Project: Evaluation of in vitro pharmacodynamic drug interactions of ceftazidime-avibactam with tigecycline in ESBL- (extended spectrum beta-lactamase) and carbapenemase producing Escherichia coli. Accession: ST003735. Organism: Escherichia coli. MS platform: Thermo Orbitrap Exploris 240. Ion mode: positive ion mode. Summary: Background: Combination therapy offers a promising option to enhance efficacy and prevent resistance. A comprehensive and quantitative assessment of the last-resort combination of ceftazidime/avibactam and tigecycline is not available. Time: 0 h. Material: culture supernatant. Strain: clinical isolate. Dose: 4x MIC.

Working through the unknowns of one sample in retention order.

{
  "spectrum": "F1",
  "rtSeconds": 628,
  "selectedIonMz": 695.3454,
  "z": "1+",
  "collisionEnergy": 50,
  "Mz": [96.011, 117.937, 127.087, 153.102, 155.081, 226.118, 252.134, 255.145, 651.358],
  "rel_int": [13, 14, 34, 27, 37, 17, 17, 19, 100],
  "ion": ["", "", "C6H11N2O+", "C8H13N2O+", "C7H11N2O2+", "", "C12H18N3O3+", "C11H19N4O3+", ""]
}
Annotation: Best ion formula, uncertain: C28H51N6O14+. This ion alone may not settle the call. (p = 0.57)

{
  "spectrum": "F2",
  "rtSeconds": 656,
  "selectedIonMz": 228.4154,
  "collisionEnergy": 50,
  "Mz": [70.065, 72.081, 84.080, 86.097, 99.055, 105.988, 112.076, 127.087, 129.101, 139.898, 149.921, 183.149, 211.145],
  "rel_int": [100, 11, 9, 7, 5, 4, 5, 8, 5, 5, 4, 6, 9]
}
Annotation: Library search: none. No confident formula.

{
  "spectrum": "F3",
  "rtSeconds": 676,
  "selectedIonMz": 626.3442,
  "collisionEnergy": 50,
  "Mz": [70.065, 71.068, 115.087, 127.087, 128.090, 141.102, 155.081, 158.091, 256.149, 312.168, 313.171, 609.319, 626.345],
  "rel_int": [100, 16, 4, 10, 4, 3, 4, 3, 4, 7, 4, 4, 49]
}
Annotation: Likely formula C26H44N10O8 ([M+H]+, ion C26H45N10O8+). What was isolated is the M+1 isotope of that ion. (p = 0.90)
